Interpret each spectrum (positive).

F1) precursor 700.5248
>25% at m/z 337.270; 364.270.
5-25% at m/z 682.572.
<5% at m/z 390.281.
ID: Ion formula probably C39H75NO7P+. This scan alone may not settle the call. Eluted at 44.4 min.

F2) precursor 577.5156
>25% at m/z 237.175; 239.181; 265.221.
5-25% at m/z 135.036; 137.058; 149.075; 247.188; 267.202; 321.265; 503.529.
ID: Ion formula probably C37H69O4+. This scan alone may not settle the call. Eluted at 45.6 min.

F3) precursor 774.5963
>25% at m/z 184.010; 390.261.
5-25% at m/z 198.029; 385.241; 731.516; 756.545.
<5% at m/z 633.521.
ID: Ion formula probably C43H85NO8P+. This scan alone may not settle the call. Eluted at 44.1 min.

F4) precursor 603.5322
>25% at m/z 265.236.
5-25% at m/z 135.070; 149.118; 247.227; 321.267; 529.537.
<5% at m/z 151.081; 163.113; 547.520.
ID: The ion is C39H71O4+. This scan alone may not settle the call. Eluted at 45.8 min.

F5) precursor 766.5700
>25% at m/z 625.549; 707.531 [C42H76O6P+].
5-25% at m/z 184.028; 379.284 [C23H39O4+]; 723.513.
<5% at m/z 378.273 [C19H41NO4P+]; 380.286; 388.310; 626.206; 708.173.
ID: Ion formula probably C44H81NO7P+. This scan alone may not settle the call. Confidence 0.68. Eluted at 46.7 min.

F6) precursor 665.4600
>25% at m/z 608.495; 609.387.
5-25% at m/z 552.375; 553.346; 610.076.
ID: Ion formula probably C42H64O4P+. What was isolated is the M+2 isotope of that ion. Eluted at 47.0 min.

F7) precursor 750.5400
>25% at m/z 359.231 [C19H36O4P+]; 364.239; 387.262 [C21H40O4P+]; 390.264 [C23H36NO4+]; 392.289; 732.553.
5-25% at m/z 184.017 [C7H7NO3P+]; 361.236 [C22H33O4+]; 609.539.
<5% at m/z 185.010.
ID: Ion formula probably C43H77NO7P+. Likely class: Glycerophospholipids. This scan alone may not settle the call. Confidence 0.88. Eluted at 46.4 min.

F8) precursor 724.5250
>25% at m/z 361.279; 364.258 [C18H39NO4P+].
5-25% at m/z 706.547.
ID: Ion formula probably C41H75NO7P+. Confidence 0.60. Eluted at 47.0 min.

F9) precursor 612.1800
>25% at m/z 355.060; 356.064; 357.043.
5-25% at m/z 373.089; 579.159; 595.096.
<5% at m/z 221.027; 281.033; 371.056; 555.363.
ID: Likely siloxane background ion. This scan alone may not settle the call. Confidence 0.93. Eluted at 47.5 min.

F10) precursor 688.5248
>25% at m/z 350.248; 364.259.
5-25% at m/z 325.261; 339.286 [C21H39O3+]; 378.260; 670.555.
ID: C38H75NO7P+; most likely C38H74NO7P as [M+H]+. No structure assigned. Likely class: Glycerophospholipids. This scan alone may not settle the call. Confidence 0.91. Eluted at 45.5 min.

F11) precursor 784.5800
>25% at m/z 184.026; 724.529 [C41H75NO7P+].
5-25% at m/z 184.998 [C7H6O4P+]; 725.530.
<5% at m/z 600.522.
ID: C44H83NO8P+; most likely C44H82NO8P as [M+H]+. No structure assigned. Likely class: Glycerophospholipids. This scan alone may not settle the call. Confidence 0.74. Eluted at 45.4 min.

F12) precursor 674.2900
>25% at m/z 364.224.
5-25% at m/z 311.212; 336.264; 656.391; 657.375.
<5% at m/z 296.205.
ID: Formula candidates: C31H49NO13P+ (score 0.10, explains 71%). Eluted at 44.2 min.

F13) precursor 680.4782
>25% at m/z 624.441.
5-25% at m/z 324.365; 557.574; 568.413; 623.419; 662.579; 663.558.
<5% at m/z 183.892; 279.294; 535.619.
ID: Ion formula probably C42H67NO4P+. Another ion of the same compound would help confirm this. Much of the strong signal is not assigned to this ion. Eluted at 47.0 min.

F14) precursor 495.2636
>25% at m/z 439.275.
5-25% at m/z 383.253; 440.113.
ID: C30H40O4P+; most likely C30H39O4P as [M+H]+. No structure assigned. Likely class: Organic phosphoric acids and derivatives. This scan alone may not settle the call. Confidence 0.90. Eluted at 47.2 min.
Possible structures for C30H39O4P [M+H]+ (probability): tris(4-tert-butylphenyl) phosphate, CC(C)(C)c1ccc(OP(=O)(Oc2ccc(C(C)(C)C)cc2)Oc2ccc(C(C)(C)C)cc2)cc1, p=48%; Tris(tert-butylphenyl) phosphate, CC(C)(C)c1ccccc1OP(=O)(Oc1ccccc1C(C)(C)C)Oc1ccccc1C(C)(C)C, p=8%; tris[4-(2-methylpropyl)phenyl] phosphate, CC(C)Cc1ccc(OP(=O)(Oc2ccc(CC(C)C)cc2)Oc2ccc(CC(C)C)cc2)cc1, p=5%; none of these, p=39%

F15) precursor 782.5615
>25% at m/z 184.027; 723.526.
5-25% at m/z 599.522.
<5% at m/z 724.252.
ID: Ion formula probably C42H82NNaO8P+. This scan alone may not settle the call. Confidence 0.83. Eluted at 44.3 min.

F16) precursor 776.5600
>25% at m/z 387.279; 390.262 [C23H36NO4+].
5-25% at m/z 184.013; 416.277; 635.557; 758.584.
<5% at m/z 185.016.
ID: Likely the lipid PE O-40:7 (C45H78NO7P, [M+H]+). This scan alone may not settle the call. Confidence 0.72. Eluted at 44.4 min.

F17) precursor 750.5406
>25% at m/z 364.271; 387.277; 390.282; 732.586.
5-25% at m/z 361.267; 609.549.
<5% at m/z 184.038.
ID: Ion formula probably C43H77NO7P+. Eluted at 44.3 min.

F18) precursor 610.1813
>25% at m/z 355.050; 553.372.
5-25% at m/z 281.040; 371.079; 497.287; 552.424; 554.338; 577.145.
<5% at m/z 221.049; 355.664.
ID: Likely siloxane background ion. This scan alone may not settle the call. Confidence 0.93. Eluted at 47.2 min.

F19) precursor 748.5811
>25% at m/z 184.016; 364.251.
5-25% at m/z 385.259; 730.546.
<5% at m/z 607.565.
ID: Formula candidates: C41H83NO8P+ (score 0.56, explains 93%). The first would be C41H82NO8P as [M+H]+. Assuming C41H83NO8P+: assigned ions: 607.565 C39H75O4+, 184.016 C7H7NO3P+. Eluted at 44.7 min.

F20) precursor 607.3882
>25% at m/z 439.202 [C26H32O4P+]; 495.264 [C30H40O4P+].
5-25% at m/z 551.327 [C34H48O4P+].
<5% at m/z 383.141.
ID: C38H56O4P+; most likely C38H55O4P as [M+H]+. No structure assigned. Likely class: Organic phosphoric acids and derivatives. Confidence 0.88. Eluted at 47.0 min.
Possible structures for C38H55O4P [M+H]+ (probability): CC(C)(C)c1ccc(OP(=O)(Oc2ccc(C(C)(C)C)cc2C(C)(C)C)Oc2ccc(C(C)(C)C)cc2C(C)(C)C)cc1 (in silico), p=16%; (2-tert-butylphenyl) bis(2,4-ditert-butylphenyl) phosphate, CC(C)(C)c1ccc(OP(=O)(Oc2ccccc2C(C)(C)C)Oc2ccc(C(C)(C)C)cc2C(C)(C)C)c(C(C)(C)C)c1, p=4%; none of these, p=80%

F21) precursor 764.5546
>25% at m/z 378.278; 387.281.
5-25% at m/z 184.042; 404.277 [C24H38NO4+]; 623.557; 746.584.
ID: Ion formula probably C44H79NO7P+. This scan alone may not settle the call. Confidence 0.84. Eluted at 46.4 min.

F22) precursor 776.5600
>25% at m/z 184.033; 387.299 [C22H44O3P+]; 390.292.
5-25% at m/z 185.028; 364.253; 413.313; 416.302; 418.313; 635.560; 758.580.
ID: Ion formula probably C45H79NO7P+. This scan alone may not settle the call. Confidence 0.68. Eluted at 45.4 min.

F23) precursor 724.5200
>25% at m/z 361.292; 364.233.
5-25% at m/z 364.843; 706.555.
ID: Ion formula probably C41H75NO7P+. This scan alone may not settle the call. Eluted at 45.9 min.

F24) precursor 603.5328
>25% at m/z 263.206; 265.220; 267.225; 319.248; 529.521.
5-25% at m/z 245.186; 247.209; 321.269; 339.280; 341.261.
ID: Ion formula probably C39H71O4+. This scan alone may not settle the call. Much of the strong signal is not assigned to this ion. Eluted at 46.9 min.

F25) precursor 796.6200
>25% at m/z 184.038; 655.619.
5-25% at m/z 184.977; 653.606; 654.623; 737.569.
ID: Ion formula probably C46H87NO7P+. This scan alone may not settle the call. Confidence 0.68. Eluted at 46.0 min.

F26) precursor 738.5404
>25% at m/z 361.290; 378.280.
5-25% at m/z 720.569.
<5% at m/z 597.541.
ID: Ion formula probably C42H77NO7P+. Confidence 0.72. Eluted at 44.5 min.

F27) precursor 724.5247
>25% at m/z 361.252; 364.243.
5-25% at m/z 706.519 [C41H73NO6P+].
ID: C41H75NO7P+; most likely C41H74NO7P as [M+H]+. No structure assigned. This scan alone may not settle the call. Confidence 0.76. Eluted at 44.9 min.

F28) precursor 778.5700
>25% at m/z 389.303 [C25H41O3+]; 390.253.
5-25% at m/z 392.266; 393.286; 637.573; 760.594.
<5% at m/z 386.274; 394.295 [C23H40NO4+].
ID: Ion formula probably C45H81NO7P+. Likely class: Glycerophospholipids. This scan alone may not settle the call. Confidence 0.88. Eluted at 47.2 min.

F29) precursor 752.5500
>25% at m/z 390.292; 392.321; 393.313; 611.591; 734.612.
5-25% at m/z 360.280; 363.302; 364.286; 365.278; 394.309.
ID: Formula candidates: C43H79NO7P+ (score 0.09, explains 91%). Eluted at 45.1 min.

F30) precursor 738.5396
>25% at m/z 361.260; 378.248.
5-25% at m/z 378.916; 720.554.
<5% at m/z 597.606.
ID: Ion formula probably C42H77NO7P+. This scan alone may not settle the call. Eluted at 45.8 min.

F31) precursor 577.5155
>25% at m/z 239.199 [C15H27O2+]; 265.230.
5-25% at m/z 135.071; 137.045; 149.065; 151.133; 165.110 [C7H17O4+]; 247.206 [C17H27O+]; 321.275 [C21H37O2+]; 503.516 [C35H67O+].
ID: Ion formula probably C37H69O4+. Confidence 0.58. Eluted at 44.5 min.

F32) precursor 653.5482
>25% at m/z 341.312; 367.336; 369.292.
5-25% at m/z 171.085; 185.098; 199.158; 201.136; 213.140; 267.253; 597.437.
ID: Ion formula probably C43H73O4+. This scan alone may not settle the call. Much of the strong signal is not assigned to this ion. Eluted at 46.2 min.

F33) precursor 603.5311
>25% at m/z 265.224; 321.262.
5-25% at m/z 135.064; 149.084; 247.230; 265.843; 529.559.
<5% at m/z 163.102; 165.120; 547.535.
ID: The ion is C39H71O4+. This scan alone may not settle the call. Much of the strong signal is not assigned to this ion. Eluted at 44.7 min.

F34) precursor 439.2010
>25% at m/z 327.078 [C18H16O4P+]; 383.140 [C22H24O4P+].
5-25% at m/z 328.081; 384.144; 439.203 [C26H32O4P+ (precursor)].
<5% at m/z 163.054; 243.110; 271.091.
ID: C26H32O4P+; most likely C26H31O4P as [M+H]+. No structure assigned. Confidence 0.78. Eluted at 47.4 min.
Possible structures for C26H31O4P [M+H]+ (probability): bis(4-tert-butylphenyl) phenyl phosphate, CC(C)(C)c1ccc(OP(=O)(Oc2ccccc2)Oc2ccc(C(C)(C)C)cc2)cc1, p=30%; bis(2-tert-butylphenyl) phenyl phosphate, CC(C)(C)c1ccccc1OP(=O)(Oc1ccccc1)Oc1ccccc1C(C)(C)C, p=12%; (2,4-ditert-butylphenyl) diphenyl phosphate, CC(C)(C)c1ccc(OP(=O)(Oc2ccccc2)Oc2ccccc2)c(C(C)(C)C)c1, p=3%; none of these, p=55%

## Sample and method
Source: Homo sapiens
Instrument: LTQ Orbitrap Velos
Study design: Lipidomics of human 2B4 cells mock-infected or infected with icSARS-CoV or the icSARS-CoV delta ORF6 mutant at MOI 5. Cells were harvested over a time course from 0 to 72 h post-infection, with replicates per group.
Preparation in this study: Lipids extracted from infected cells; LC-MS on LTQ Orbitrap Velos in positive ionization mode.
Strain: 2B4
Dose: MOI 5
Time: 60 h post-infection
Treatment: mock infection
Material: cells
Method: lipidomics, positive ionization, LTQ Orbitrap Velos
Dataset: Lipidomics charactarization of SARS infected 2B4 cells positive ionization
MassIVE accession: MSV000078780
